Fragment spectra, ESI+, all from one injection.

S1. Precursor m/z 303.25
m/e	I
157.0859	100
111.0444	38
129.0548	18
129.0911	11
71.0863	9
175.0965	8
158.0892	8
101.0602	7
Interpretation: By mass alone: 101.0602 C5H9O2+, 71.0863 C5H11+. No confident formula. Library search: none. tR 1900 s.

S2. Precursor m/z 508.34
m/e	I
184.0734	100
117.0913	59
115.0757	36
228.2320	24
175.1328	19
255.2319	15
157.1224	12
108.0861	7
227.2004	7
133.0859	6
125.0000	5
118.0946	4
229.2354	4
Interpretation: By mass alone: 117.0913 C6H13O2+, 115.0757 C6H11O2+. No confident formula. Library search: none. tR 1906 s.

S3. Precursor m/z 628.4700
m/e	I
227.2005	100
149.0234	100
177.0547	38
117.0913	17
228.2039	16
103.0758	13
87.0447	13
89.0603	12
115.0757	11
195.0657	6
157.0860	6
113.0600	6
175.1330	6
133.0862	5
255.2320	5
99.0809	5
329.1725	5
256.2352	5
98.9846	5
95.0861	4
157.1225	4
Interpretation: By mass alone: 117.0913 C6H13O2+, 115.0757 C6H11O2+, 113.0600 C6H9O2+, 103.0758 C5H11O2+, 89.0603 C4H9O2+, 87.0447 C4H7O2+. No confident formula. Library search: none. tR 1903 s.

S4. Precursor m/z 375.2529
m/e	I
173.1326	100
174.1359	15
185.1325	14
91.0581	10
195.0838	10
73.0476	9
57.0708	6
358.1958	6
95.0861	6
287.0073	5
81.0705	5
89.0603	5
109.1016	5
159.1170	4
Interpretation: By mass alone: 173.1326 C13H17+, 95.0861 C7H11+. No confident formula. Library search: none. tR 1901 s.

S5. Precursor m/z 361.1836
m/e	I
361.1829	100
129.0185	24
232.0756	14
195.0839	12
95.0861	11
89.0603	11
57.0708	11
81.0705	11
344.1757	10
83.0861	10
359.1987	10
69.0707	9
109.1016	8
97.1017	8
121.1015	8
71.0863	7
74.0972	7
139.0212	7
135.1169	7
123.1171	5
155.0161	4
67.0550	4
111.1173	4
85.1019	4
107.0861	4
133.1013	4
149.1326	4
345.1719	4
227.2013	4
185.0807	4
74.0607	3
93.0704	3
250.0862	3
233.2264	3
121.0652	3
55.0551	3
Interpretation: By mass alone: 149.1326 C11H17+, 135.1169 C10H15+, 123.1171 C9H15+, 121.1015 C9H13+, 121.0652 C8H9O+, 111.1173 C8H15+, 109.1016 C8H13+, 107.0861 C8H11+, 97.1017 C7H13+, 95.0861 C7H11+, 93.0704 C7H9+, 89.0603 C4H9O2+, 85.1019 C6H13+, 83.0861 C6H11+, 81.0705 C6H9+, 74.0972 C4H12N+, 74.0607 C3H8NO+, 71.0863 C5H11+, 69.0707 C5H9+, 67.0550 C5H7+. Possible markers: 89.0603 (polyethylene glycol unit). No confident formula. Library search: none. tR 1902 s.

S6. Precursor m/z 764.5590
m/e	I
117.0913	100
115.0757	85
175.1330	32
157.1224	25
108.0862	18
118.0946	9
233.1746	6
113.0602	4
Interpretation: By mass alone: 117.0913 C6H13O2+, 115.0757 C6H11O2+. No confident formula. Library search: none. tR 1904 s.

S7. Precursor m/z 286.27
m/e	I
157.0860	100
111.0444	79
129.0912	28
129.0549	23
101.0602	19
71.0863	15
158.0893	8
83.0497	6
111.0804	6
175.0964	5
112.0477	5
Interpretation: By mass alone: 83.0497 C5H7O+, 71.0863 C5H11+. No confident formula. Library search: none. tR 1900 s.

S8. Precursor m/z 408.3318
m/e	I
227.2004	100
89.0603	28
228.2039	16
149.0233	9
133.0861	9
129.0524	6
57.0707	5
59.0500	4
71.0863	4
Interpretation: By mass alone: 89.0603 C4H9O2+, 57.0707 C4H9+. Possible markers: 89.0603 (polyethylene glycol unit). No confident formula. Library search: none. tR 1906 s.

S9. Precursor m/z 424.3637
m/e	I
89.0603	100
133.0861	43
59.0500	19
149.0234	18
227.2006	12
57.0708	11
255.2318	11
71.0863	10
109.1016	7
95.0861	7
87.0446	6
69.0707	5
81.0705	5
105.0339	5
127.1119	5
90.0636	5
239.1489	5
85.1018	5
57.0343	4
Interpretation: By mass alone: 127.1119 C8H15O+, 109.1016 C8H13+, 95.0861 C7H11+, 89.0603 C4H9O2+, 87.0446 C4H7O2+, 81.0705 C6H9+, 71.0863 C5H11+, 69.0707 C5H9+, 59.0500 C3H7O+. Possible markers: 89.0603 (polyethylene glycol unit). No confident formula. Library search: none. tR 1901 s.

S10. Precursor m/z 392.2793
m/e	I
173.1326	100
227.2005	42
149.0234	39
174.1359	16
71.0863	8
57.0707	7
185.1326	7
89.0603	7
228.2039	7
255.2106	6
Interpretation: By mass alone: 173.1326 C13H17+, 89.0603 C4H9O2+, 71.0863 C5H11+. No confident formula. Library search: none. tR 1905 s.

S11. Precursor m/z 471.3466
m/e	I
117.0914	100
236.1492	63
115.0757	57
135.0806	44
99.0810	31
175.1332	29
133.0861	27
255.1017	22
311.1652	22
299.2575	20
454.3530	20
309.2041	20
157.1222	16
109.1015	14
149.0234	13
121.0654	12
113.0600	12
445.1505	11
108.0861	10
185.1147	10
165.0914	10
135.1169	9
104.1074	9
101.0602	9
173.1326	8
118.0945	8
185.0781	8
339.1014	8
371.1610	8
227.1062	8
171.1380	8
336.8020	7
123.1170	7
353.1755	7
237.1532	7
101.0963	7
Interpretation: By mass alone: 173.1326 C13H17+, 135.1169 C10H15+, 135.0806 C9H11O+, 123.1170 C9H15+, 121.0654 C8H9O+, 117.0914 C6H13O2+, 115.0757 C6H11O2+, 113.0600 C6H9O2+, 109.1015 C8H13+, 104.1074 C5H14NO+, 101.0963 C6H13O+, 101.0602 C5H9O2+, 99.0810 C6H11O+. No confident formula. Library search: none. tR 1904 s.

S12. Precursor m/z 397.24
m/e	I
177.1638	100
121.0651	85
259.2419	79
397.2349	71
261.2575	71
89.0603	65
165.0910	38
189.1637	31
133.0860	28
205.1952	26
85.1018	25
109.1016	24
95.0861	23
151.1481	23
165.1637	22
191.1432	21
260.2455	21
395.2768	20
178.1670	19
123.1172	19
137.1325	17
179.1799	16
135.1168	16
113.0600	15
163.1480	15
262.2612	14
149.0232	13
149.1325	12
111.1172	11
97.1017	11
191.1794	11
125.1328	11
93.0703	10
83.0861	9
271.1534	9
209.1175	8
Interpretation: By mass alone: 149.1325 C11H17+, 137.1325 C10H17+, 135.1168 C10H15+, 125.1328 C9H17+, 123.1172 C9H15+, 121.0651 C8H9O+, 113.0600 C6H9O2+, 111.1172 C8H15+, 109.1016 C8H13+, 97.1017 C7H13+, 95.0861 C7H11+, 93.0703 C7H9+, 89.0603 C4H9O2+, 85.1018 C6H13+, 83.0861 C6H11+. Possible markers: 89.0603 (polyethylene glycol unit). No confident formula. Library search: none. tR 1904 s.

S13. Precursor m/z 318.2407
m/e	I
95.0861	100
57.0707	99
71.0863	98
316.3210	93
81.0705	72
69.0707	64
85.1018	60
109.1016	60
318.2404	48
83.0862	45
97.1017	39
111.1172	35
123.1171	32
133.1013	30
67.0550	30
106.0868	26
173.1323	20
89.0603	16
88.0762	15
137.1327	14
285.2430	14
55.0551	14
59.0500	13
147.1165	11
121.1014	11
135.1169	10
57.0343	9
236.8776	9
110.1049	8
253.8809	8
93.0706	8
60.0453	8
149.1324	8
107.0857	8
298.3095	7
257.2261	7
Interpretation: By mass alone: 137.1327 C10H17+, 135.1169 C10H15+, 123.1171 C9H15+, 121.1014 C9H13+, 111.1172 C8H15+, 109.1016 C8H13+, 107.0857 C8H11+, 106.0868 C4H12NO2+, 97.1017 C7H13+, 95.0861 C7H11+, 93.0706 C7H9+, 89.0603 C4H9O2+, 88.0762 C4H10NO+, 85.1018 C6H13+, 83.0862 C6H11+, 81.0705 C6H9+, 71.0863 C5H11+, 69.0707 C5H9+, 67.0550 C5H7+, 59.0500 C3H7O+, 57.0343 C3H5O+. Possible markers: 89.0603 (polyethylene glycol unit). No confident formula. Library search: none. tR 1902 s.

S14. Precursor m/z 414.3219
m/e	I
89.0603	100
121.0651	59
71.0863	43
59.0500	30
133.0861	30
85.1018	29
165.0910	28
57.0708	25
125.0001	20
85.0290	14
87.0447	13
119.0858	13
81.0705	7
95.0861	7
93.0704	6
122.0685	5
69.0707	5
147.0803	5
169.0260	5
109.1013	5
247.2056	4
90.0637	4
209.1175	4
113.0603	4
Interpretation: By mass alone: 121.0651 C8H9O+, 119.0858 C9H11+, 95.0861 C7H11+, 93.0704 C7H9+, 89.0603 C4H9O2+, 87.0447 C4H7O2+, 85.1018 C6H13+, 85.0290 C4H5O2+, 81.0705 C6H9+, 71.0863 C5H11+, 69.0707 C5H9+, 59.0500 C3H7O+. Possible markers: 89.0603 (polyethylene glycol unit). No confident formula. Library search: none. tR 1902 s.

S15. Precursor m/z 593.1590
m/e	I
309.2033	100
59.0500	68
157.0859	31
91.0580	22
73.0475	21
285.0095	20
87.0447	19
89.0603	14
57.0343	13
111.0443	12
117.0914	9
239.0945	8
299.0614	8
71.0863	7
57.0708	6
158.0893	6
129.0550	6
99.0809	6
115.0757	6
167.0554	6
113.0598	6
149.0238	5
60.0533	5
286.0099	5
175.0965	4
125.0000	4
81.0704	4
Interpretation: By mass alone: 129.0550 C6H9O3+, 117.0914 C6H13O2+, 115.0757 C6H11O2+, 113.0598 C6H9O2+, 111.0443 C6H7O2+, 99.0809 C6H11O+, 89.0603 C4H9O2+, 87.0447 C4H7O2+, 71.0863 C5H11+, 59.0500 C3H7O+, 57.0343 C3H5O+. No confident formula. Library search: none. tR 1904 s.

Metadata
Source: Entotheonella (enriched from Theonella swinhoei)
Instrument: Q Exactive
Title: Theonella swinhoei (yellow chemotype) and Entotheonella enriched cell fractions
